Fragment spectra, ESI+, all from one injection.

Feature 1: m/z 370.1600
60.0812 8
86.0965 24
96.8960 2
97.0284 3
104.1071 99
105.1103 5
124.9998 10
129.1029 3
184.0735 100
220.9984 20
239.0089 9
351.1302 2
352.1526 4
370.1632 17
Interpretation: Peaks explained: 352.1526 C14H27NO7P+, 184.0735 C5H15NO4P+, 124.9998 C2H6O4P+, 104.1071 C5H14NO+, 86.0965 C5H12N+, 60.0812 C3H10N+. Tentatively the lipid LPC 6:1;O (C14H28NO8P, [M+H]+). Confidence 0.86. Retention 0.4 min.

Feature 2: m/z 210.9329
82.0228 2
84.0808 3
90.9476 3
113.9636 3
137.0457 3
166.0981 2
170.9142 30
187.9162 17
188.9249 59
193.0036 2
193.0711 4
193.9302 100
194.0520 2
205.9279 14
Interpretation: Likely inorganic or metal-containing ion. Confidence 0.80. Retention 0.4 min.

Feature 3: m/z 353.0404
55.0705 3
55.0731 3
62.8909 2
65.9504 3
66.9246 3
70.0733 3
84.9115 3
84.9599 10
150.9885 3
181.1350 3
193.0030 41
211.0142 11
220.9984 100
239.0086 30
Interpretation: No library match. Ranked ion formulas (unconfirmed): C12H14N2NaO7S+ (score 0.11, explains 69%). Losses from the precursor: C5H8O4 to 220.9984. Retention 0.4 min.

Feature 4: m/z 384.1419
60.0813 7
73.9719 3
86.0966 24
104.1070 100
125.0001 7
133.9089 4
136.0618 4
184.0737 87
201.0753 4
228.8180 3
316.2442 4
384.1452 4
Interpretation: Tentatively the lipid LPC 6:2;O2 (C14H26NO9P, [M+H]+). Confidence 0.69. Retention 0.4 min.

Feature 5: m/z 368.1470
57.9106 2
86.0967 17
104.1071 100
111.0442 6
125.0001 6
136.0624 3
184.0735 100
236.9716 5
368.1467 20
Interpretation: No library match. Ranked ion formulas (unconfirmed): C19H23NNaO5+ (score 0.11, explains 84%). Fragments with one fitting formula: 111.0442 C6H7O2+, 104.1071 C5H14NO+, 86.0967 C5H12N+. Often a marker: 104.1071 (choline); isomers are possible. Retention 0.4 min.

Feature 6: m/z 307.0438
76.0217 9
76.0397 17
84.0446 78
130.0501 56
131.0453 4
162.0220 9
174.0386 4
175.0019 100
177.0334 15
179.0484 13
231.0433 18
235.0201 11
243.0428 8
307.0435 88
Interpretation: Likely Inosine, O=c1nc[nH]c2c1ncn2C1OC(CO)C(O)C1O (C10H12N4O5, [M+K]+). This ion alone may not settle the call. Confidence 0.79. Retention 0.5 min.

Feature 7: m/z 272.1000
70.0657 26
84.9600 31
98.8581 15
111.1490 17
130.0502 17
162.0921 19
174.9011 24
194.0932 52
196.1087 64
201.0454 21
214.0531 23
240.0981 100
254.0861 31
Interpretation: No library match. No formula scored well. Fragments with one fitting formula: 130.0502 C5H8NO3+, 70.0657 C4H8N+. Often a marker: 70.0657 (proline immonium); isomers are possible. Retention 0.5 min.

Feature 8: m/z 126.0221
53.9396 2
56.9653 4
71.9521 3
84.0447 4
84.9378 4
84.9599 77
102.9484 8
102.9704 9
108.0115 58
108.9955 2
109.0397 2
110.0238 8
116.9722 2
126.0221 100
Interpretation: Taurine, NCCS(=O)(=O)O; C2H7NO3S, [M+H]+. No standard was run. Retention 0.5 min.

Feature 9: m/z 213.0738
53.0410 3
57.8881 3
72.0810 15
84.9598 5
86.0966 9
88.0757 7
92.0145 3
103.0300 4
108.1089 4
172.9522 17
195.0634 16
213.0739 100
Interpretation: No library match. No formula scored well. Losses from the precursor: H2O to 195.0634. Retention 0.5 min.

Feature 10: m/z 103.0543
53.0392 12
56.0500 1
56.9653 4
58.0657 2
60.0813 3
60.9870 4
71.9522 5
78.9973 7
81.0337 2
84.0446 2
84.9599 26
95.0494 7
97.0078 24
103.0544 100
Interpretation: Ion formula C8H7+; adduct and structure open. A better scan would help confirm this. Retention 0.5 min.

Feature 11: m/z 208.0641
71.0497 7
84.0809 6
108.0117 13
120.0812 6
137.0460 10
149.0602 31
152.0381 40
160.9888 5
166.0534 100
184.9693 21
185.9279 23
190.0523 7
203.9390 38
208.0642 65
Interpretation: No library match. No formula scored well. Losses from the precursor: C2H2O to 166.0534. Fragments with one fitting formula: 120.0812 C8H10N+, 84.0809 C5H10N+, 71.0497 C4H7O+. Retention 0.5 min.

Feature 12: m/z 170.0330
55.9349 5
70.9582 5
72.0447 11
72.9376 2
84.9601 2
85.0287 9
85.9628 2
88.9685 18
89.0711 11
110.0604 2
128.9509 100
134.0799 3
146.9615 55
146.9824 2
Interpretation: Likely inorganic or metal-containing ion. Confidence 0.80. Retention 0.5 min.

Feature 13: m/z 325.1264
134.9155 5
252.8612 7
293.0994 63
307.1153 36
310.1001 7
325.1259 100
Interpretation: Tentative composition C14H22NaO7+. Confidence 0.89. Retention 0.5 min.

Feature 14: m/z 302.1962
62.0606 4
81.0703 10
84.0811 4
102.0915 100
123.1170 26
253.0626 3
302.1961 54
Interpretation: Tentatively CC1(C)CC(OC(=O)CCC(=O)O)CC(C)(C)N1CCO (C15H27NO5, [M+H]+). Confidence 0.65. Retention 0.6 min.
Candidates for C15H27NO5 [M+H]+, with the chance of each: CC1(C)CC(OC(=O)CCC(=O)O)CC(C)(C)N1CCO (0.65); CC1(C)CC(O)CC(C)(C)N1CCOC(=O)CCC(=O)O (0.05); CCON1C(C)(C)CC(OC(=O)CCC(=O)O)CC1(C)C (0.04); CC(O)N1C(C)(C)CC(OC(=O)CCC(=O)O)CC1(C)C (0.03); something else (0.23)

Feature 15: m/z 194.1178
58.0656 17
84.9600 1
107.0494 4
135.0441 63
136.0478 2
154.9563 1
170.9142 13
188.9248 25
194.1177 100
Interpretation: Main product ions: 135.0441 C8H7O2+, 58.0656 C3H8N+. Tentatively (4-carboxyphenyl)methyl-trimethylazanium, C[N+](C)(C)Cc1ccc(C(=O)O)cc1 or a related isomer (C11H16NO2, [M]+). Confidence 0.52. Retention 0.6 min.
Candidates for C11H16NO2 [M]+, with the chance of each: (4-carboxyphenyl)methyl-trimethylazanium, C[N+](C)(C)Cc1ccc(C(=O)O)cc1 (0.39); (3-carboxyphenyl)methyl-trimethylazanium, C[N+](C)(C)Cc1cccc(C(=O)O)c1 (0.03); something else (0.58)

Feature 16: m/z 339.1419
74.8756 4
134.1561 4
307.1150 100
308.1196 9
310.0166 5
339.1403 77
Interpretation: Tentative composition C15H24NaO7+. A better scan would help confirm this. Confidence 0.69. Retention 0.6 min.

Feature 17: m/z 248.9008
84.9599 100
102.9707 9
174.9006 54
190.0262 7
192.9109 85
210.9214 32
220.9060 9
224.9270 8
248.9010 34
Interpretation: Likely inorganic or metal-containing ion. Confidence 0.80. Retention 0.6 min.

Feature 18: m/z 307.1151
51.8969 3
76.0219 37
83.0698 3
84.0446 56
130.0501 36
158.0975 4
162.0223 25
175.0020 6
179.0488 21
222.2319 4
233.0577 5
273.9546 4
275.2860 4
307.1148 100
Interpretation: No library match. No formula scored well. Fragments with one fitting formula: 130.0501 C5H8NO3+, 84.0446 C4H6NO+. Often a marker: 84.0446 (glutamate or glutamine fragment); isomers are possible. Retention 0.6 min.

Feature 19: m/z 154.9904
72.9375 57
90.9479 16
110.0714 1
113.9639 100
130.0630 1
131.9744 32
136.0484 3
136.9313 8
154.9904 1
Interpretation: Likely inorganic or metal-containing ion. Confidence 0.80. Retention 0.6 min.

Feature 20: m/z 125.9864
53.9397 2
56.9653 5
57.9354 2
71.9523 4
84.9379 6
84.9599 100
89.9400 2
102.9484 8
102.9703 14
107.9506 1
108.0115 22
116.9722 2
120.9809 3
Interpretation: Likely inorganic or metal-containing ion. Confidence 0.80. Retention 0.6 min.

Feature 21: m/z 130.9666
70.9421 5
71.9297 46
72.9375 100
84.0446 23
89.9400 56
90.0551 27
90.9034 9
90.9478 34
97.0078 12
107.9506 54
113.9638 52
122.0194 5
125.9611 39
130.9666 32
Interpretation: Likely inorganic or metal-containing ion. Confidence 0.80. Retention 0.6 min.

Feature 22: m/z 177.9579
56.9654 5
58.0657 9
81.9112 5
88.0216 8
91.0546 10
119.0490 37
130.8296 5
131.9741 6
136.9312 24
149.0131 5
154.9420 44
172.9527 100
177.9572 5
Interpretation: Likely inorganic or metal-containing ion. Confidence 0.80. Retention 0.7 min.

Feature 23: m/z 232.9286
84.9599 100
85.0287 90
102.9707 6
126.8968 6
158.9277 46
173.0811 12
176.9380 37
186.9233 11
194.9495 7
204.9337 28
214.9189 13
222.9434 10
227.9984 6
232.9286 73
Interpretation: Likely inorganic or metal-containing ion. Confidence 0.80. Retention 0.7 min.

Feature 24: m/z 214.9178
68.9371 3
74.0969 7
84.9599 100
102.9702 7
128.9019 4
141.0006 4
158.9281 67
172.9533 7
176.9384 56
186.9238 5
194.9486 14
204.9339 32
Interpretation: Likely inorganic or metal-containing ion. Confidence 0.80. Retention 0.7 min.

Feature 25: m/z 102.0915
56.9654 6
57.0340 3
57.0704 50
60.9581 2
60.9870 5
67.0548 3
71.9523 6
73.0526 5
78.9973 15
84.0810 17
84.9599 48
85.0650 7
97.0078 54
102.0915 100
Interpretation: Ion formula C5H12NO+; adduct and structure open. Retention 0.7 min.

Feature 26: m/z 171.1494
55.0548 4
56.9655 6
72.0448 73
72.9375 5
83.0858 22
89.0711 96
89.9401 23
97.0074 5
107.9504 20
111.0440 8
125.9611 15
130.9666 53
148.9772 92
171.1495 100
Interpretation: Tentatively 3-Cyclohexyl-1,1-dimethylurea, CN(C)C(=O)NC1CCCCC1 (C9H18N2O, [M+H]+). Retention 0.7 min.

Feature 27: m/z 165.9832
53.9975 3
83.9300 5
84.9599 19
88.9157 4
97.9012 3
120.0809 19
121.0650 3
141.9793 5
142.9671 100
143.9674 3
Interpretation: Likely inorganic or metal-containing ion. Confidence 0.80. Retention 0.7 min.

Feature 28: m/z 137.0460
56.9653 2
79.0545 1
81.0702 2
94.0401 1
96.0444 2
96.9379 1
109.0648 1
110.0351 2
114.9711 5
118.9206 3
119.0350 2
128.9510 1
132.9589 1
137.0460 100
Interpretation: Fragment formulas: 119.0350 C5H3N4+, 110.0351 C4H4N3O+, 94.0401 C4H4N3+. Likely formula C5H4N4O ([M+H]+, ion C5H5N4O+). Retention 0.7 min.

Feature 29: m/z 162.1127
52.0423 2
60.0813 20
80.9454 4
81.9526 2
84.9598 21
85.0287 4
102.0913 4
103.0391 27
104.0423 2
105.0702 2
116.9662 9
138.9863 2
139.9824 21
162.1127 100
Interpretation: Ion formula C7H16NO3+; adduct and structure open. Retention 0.8 min.

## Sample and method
Species: Mus musculus
Acquired on: Q Exactive
Study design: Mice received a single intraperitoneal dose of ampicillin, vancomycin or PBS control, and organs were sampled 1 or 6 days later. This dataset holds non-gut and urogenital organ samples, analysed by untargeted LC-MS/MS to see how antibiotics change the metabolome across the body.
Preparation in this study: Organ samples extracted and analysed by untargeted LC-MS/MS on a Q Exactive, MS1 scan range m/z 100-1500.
Sex: female
Project: ABX 3D Mouse Plates 22-28
Accession: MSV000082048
